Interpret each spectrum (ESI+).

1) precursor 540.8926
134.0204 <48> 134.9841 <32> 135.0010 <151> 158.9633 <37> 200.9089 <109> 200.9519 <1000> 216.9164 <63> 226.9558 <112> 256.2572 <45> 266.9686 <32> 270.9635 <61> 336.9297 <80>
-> Likely inorganic or metal-containing ion. Confidence 0.80. It comes off at 560 s.

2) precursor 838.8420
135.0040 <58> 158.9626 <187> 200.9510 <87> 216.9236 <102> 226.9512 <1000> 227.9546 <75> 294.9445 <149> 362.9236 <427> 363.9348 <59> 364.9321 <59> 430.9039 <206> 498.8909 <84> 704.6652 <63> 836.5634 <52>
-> Reads as salt cluster ion (C12H12O24Na13+). Confidence 0.71. It comes off at 560 s.

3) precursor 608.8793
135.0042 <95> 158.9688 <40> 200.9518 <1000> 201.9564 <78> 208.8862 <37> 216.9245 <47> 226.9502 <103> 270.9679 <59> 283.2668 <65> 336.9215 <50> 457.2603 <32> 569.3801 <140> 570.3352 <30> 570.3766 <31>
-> Likely inorganic or metal-containing ion. Confidence 0.80. It comes off at 564 s.

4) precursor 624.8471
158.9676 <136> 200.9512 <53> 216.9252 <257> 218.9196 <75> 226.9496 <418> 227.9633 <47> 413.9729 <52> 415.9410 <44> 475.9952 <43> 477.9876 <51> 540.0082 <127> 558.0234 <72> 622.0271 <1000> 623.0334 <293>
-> Likely inorganic or metal-containing ion. A better scan would help confirm this. Confidence 0.78. It comes off at 564 s.

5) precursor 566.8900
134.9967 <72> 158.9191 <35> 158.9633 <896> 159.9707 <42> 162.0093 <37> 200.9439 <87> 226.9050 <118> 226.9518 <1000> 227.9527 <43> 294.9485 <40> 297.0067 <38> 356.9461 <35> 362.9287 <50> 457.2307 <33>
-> Likely inorganic or metal-containing ion. Confidence 0.80. It comes off at 567 s.

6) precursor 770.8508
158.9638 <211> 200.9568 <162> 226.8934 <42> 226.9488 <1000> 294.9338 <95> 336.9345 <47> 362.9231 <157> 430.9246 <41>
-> Reads as salt cluster ion (C11H7O18F6Na10+). Confidence 0.90. It comes off at 575 s.

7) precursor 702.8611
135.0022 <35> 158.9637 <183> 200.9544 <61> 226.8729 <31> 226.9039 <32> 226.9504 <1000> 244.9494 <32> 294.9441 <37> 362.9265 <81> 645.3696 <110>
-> Reads as salt cluster ion (C7H14O21P2Na9+). A better scan would help confirm this. Confidence 0.80. It comes off at 577 s.

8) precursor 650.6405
135.0069 <52> 158.9623 <58> 174.9603 <35> 200.9563 <43> 216.9193 <35> 226.9198 <35> 244.9802 <33> 252.2575 <138> 264.2671 <1000>(C18H34N+) 265.2679 <262> 266.2686 <60> 282.2735 <206> 283.2804 <38> 292.2930 <38>
-> Probably Cer 42:1;O2, C42H83NO3, as [M+H]+. A better scan would help confirm this. Confidence 0.71. It comes off at 579 s.

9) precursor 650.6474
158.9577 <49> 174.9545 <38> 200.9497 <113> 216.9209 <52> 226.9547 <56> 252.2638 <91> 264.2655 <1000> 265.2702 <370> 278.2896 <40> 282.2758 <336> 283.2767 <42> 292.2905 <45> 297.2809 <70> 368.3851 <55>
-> Ion formula C42H84NO3+; adduct and structure open. A better scan would help confirm this. Some main peaks are unassigned, so the spectrum may be mixed. It comes off at 581 s.

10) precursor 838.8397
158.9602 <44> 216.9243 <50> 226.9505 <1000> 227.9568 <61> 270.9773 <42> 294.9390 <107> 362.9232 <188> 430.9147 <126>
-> Reads as salt cluster ion (C12H8O20F6Na11+). Confidence 0.89. It comes off at 584 s.

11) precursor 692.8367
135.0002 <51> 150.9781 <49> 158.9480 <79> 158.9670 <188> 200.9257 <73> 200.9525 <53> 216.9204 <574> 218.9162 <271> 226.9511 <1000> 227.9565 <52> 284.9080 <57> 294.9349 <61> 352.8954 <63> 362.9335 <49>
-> Likely inorganic or metal-containing ion. Confidence 0.80. It comes off at 586 s.

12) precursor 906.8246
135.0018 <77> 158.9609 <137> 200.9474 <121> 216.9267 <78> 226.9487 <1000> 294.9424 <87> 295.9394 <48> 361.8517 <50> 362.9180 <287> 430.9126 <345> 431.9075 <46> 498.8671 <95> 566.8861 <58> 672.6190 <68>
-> Reads as salt cluster ion (C13H13O26Na14+). A better scan would help confirm this. Confidence 0.88. It comes off at 587 s.

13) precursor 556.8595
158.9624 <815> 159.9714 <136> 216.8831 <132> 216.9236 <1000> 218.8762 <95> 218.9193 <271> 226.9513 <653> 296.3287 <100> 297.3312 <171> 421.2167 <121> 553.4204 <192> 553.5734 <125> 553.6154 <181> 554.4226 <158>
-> Likely inorganic or metal-containing ion. Confidence 0.80. It comes off at 588 s.

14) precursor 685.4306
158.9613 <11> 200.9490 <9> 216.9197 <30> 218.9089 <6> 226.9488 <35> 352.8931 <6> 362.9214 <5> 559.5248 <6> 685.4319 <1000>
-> Ion formula C42H63NaO4P+; adduct and structure open. This ion alone may not settle the call. It comes off at 589 s.

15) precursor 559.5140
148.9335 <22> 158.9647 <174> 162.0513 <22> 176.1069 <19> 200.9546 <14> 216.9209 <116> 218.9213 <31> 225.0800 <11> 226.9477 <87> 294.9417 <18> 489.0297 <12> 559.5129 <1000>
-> Likely inorganic or metal-containing ion. Confidence 0.80. It comes off at 590 s.

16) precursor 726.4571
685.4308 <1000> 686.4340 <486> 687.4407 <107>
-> Candidate ion formulas, none certain: C42H64NO9+ 0.13. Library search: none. It comes off at 596 s.

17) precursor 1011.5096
158.9634 <181> 200.9531 <67> 216.9187 <158> 226.9507 <491> 270.9736 <48> 294.9395 <74> 336.9284 <52> 349.0648 <83> 362.9178 <67> 404.8840 <66> 685.3431 <186> 685.4308 <1000> 686.4398 <479> 687.4202 <120>(C32H63O15+)
-> Best ion formula, uncertain: C49H80NaO20+. Confidence 0.54. It comes off at 596 s.

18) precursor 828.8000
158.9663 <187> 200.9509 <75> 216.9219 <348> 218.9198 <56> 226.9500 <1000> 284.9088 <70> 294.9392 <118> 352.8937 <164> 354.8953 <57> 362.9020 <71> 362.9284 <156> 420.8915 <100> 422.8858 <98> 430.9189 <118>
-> Reads as salt cluster ion (C11H11O22ClNa13+). Confidence 0.58. It comes off at 598 s.

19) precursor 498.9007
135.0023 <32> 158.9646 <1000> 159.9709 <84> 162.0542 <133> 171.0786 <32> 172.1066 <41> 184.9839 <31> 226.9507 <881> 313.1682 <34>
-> Likely inorganic or metal-containing ion. A better scan would help confirm this. Confidence 0.78. It comes off at 599 s.

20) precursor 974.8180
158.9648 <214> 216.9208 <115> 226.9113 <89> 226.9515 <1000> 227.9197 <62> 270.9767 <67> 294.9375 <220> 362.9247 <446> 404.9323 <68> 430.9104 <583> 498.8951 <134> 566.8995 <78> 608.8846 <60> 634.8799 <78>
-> Best ion formula, uncertain: C63H108NO6+. A better scan would help confirm this. Some main peaks are unassigned, so the spectrum may be mixed. It comes off at 602 s.

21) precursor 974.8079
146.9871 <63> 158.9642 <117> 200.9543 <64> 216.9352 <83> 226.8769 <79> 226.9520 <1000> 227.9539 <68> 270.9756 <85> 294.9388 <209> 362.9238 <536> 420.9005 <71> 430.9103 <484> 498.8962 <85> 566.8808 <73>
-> Reads as salt cluster ion (C14H14O28Na15+). Confidence 0.65. It comes off at 605 s.

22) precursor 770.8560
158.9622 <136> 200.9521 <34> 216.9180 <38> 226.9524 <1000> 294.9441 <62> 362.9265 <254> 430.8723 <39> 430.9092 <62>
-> Reads as salt cluster ion (C11H7O18F6Na10+). A better scan would help confirm this. Confidence 0.87. It comes off at 610 s.

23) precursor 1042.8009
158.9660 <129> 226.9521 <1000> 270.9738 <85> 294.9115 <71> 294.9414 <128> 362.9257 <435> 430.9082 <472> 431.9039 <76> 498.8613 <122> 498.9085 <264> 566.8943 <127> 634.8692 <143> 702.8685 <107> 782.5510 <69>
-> Reads as salt cluster ion (C15H13O28F3Na15+). Confidence 0.95. It comes off at 613 s.

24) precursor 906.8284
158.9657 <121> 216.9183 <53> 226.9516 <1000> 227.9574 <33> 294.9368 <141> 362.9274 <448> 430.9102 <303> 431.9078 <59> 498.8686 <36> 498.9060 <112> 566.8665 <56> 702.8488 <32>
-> Reads as salt cluster ion (C13H13O26Na14+). Confidence 0.90. It comes off at 615 s.

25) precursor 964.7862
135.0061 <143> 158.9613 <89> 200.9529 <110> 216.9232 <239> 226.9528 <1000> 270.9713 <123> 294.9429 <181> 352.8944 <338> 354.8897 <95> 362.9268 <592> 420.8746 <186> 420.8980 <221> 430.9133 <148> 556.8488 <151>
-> Reads as salt cluster ion (C13H13O26ClNa15+). A better scan would help confirm this. Confidence 0.69. It comes off at 615 s.

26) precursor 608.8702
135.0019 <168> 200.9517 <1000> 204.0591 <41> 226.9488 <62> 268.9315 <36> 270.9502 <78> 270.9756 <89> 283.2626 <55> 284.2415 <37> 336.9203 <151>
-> Likely inorganic or metal-containing ion. Confidence 0.80. It comes off at 616 s.

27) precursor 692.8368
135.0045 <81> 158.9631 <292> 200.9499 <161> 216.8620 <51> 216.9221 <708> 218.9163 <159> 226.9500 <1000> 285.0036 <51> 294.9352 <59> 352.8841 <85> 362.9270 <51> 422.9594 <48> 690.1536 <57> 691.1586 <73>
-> Likely inorganic or metal-containing ion. Confidence 0.80. It comes off at 618 s.

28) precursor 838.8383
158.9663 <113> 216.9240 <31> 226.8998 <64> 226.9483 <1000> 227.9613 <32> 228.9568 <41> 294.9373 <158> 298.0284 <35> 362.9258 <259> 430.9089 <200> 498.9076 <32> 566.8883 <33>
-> Reads as salt cluster ion (C12H8O20F6Na11+). Confidence 0.89. It comes off at 619 s.

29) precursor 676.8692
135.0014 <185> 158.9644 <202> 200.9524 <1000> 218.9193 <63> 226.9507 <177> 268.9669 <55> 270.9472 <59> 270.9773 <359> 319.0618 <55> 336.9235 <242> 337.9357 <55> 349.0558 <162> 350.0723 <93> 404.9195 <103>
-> Likely inorganic or metal-containing ion. Confidence 0.80. It comes off at 623 s.

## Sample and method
Instrument: maXis
Run type: blank
Method: positive mode LC-MS/MS, maXis
Study: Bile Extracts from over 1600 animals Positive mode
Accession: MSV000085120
